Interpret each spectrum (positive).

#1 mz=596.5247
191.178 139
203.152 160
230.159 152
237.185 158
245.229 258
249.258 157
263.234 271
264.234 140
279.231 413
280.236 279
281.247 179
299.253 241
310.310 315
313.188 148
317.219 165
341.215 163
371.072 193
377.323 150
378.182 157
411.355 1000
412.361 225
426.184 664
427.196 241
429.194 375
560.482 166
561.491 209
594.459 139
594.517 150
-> Tentative composition C36H70NO5+. Some main peaks are unassigned, so the spectrum may be mixed. It comes off at 10.1 min.

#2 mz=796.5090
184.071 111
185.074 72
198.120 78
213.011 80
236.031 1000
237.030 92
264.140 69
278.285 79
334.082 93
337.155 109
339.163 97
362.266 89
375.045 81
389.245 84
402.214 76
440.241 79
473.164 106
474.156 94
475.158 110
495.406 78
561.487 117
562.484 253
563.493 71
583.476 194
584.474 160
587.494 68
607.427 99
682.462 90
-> Probably PS 35:2, C41H76NO10P, as [M+Na]+. Another ion of the same compound would help confirm this. It comes off at 10.3 min.
Peak assignments: m/z 278.285 C19H36N+; m/z 362.266 C20H37NNaO3+; m/z 440.241 C19H39NO8P+; m/z 475.158 C18H31NNaO10P+•; m/z 495.406 C30H55O5+; m/z 584.474 C36H65NaO4+•; m/z 607.427 C39H60O3P+

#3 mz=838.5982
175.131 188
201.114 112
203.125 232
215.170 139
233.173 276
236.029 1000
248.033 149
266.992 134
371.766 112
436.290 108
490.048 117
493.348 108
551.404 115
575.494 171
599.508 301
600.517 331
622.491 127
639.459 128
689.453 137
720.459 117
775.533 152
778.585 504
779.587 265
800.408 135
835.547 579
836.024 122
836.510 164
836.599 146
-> Tentative composition C45H85NNaO11+. Another ion of the same compound would help confirm this. It comes off at 10.3 min.
Peak assignments: m/z 201.114 C13H15NO+•; m/z 233.173 C12H25O4+; m/z 436.290 C21H42NO8+; m/z 493.348 C27H50NaO6+; m/z 600.517 C35H70NO6+; m/z 622.491 C33H68NO9+; m/z 778.585 C45H80NO9+

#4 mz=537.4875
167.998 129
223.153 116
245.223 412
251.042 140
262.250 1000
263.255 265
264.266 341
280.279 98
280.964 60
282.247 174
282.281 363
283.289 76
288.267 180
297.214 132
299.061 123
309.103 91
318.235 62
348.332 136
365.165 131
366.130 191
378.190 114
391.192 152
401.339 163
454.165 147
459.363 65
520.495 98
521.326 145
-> Tentative composition C34H65O4+. Another ion of the same compound would help confirm this. Some main peaks are unassigned, so the spectrum may be mixed. It comes off at 10.5 min.

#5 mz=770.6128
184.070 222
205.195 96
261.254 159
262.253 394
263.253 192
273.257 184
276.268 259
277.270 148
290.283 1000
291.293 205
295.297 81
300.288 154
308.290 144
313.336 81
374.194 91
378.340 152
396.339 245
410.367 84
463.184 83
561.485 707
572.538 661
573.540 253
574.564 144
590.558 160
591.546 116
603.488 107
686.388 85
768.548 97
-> Tentative composition C44H84NO9+. It comes off at 10.5 min.
Peak assignments: m/z 205.195 C15H25+; m/z 262.253 C18H32N+; m/z 273.257 C20H33+; m/z 276.268 C19H34N+; m/z 290.283 C20H36N+; m/z 300.288 C18H38NO2+; m/z 374.194 C21H28NO5+; m/z 396.339 C28H44O+•; m/z 561.485 C36H65O4+; m/z 572.538 C38H70NO2+

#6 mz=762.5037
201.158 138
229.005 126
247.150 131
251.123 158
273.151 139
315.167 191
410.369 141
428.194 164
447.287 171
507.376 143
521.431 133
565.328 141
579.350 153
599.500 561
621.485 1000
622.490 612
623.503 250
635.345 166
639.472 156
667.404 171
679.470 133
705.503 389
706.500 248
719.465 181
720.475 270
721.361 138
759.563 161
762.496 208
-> Probably PE 36:4, C41H74NO8P, as [M+Na]+. It comes off at 11.3 min.
Peak assignments: m/z 273.151 C20H19N+•; m/z 447.287 C23H44O6P+; m/z 621.485 C39H66NaO4+; m/z 679.470 C39H68O7P+; m/z 705.503 C39H73NNaO6P+•; m/z 762.496 C41H74NNaO8P+ precursor

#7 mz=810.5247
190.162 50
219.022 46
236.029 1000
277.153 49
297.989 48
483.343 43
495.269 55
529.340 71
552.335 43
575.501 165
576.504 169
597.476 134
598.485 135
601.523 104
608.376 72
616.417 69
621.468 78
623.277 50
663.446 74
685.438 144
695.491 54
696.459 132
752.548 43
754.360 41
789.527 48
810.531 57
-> Tentatively the lipid PS 36:2 (C42H78NO10P, [M+Na]+). It comes off at 11.4 min.
Peak assignments: m/z 236.029 C5H12NNaO6P+; m/z 277.153 C11H27NaO4P+; m/z 529.340 C30H51NaO4P+; m/z 621.468 C35H66NaO7+; m/z 685.438 C35H67NaO9P+; m/z 810.531 C42H78NNaO10P+ precursor

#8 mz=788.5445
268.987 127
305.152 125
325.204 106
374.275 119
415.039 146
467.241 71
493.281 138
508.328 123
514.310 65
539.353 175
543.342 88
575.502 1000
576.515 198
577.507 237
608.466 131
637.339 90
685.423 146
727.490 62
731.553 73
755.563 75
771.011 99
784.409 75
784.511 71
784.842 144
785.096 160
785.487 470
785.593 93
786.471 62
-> Tentative composition C42H79NO10P+. Likely class: Glycerophospholipids. It comes off at 11.7 min.
Peak assignments: m/z 325.204 C21H27NO2+•; m/z 467.241 C21H40O9P+; m/z 508.328 C28H46NO7+; m/z 543.342 C29H52O7P+; m/z 575.502 C37H67O4+; m/z 576.515 C40H66NO+; m/z 727.490 C40H72O9P+

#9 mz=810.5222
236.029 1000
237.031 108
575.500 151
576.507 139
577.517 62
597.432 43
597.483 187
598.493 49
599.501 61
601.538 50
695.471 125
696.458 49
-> C42H78NNaO10P+; most likely C42H78NO10P as [M+Na]+. No structure assigned. It comes off at 12.1 min.
Peak assignments: m/z 236.029 C5H12NNaO6P+; m/z 601.538 C36H73O6+
Candidates for C42H78NO10P [M+Na]+, with the chance of each: CCCCCC=CCC=CCCCCCCCC(=O)OC(COC(=O)CCCCCCCCCCCCCCC)COP(=O)(O)OCCNC(C)C(=O)O 0.30; not listed 0.70

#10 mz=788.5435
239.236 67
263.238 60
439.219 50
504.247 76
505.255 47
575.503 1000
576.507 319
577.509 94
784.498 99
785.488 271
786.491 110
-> C42H79NO10P+; most likely C42H75O10P as [M+NH4]+. No structure assigned. It comes off at 12.1 min.
Peak assignments: m/z 239.236 C16H31O+; m/z 505.255 C24H42O9P+; m/z 575.503 C37H67O4+

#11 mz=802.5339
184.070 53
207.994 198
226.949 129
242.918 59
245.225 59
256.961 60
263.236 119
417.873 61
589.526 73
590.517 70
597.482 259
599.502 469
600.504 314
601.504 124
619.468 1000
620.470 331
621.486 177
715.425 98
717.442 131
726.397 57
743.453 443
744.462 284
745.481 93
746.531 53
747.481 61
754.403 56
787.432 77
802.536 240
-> Probably PC 36:5, C44H78NO8P, as [M+Na]+. It comes off at 12.1 min.
Peak assignments: m/z 245.225 C18H29+; m/z 263.236 C18H31O+; m/z 802.536 C44H78NNaO8P+ precursor

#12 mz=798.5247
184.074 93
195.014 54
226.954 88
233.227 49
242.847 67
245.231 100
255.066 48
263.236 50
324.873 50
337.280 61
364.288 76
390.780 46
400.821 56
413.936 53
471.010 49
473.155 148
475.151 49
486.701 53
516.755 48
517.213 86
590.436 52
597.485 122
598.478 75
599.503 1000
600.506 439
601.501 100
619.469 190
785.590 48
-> Tentative composition C43H77NO10P+. It comes off at 12.2 min.
Peak assignments: m/z 184.074 C5H15NO4P+; m/z 233.227 C17H29+; m/z 255.066 C15H11O4+; m/z 263.236 C18H31O+; m/z 473.155 C21H30O10P+; m/z 598.478 C31H69NO7P+; m/z 599.503 C39H67O4+; m/z 601.501 C35H69O7+

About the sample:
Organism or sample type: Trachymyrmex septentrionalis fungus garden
Instrument: maXis
Sample: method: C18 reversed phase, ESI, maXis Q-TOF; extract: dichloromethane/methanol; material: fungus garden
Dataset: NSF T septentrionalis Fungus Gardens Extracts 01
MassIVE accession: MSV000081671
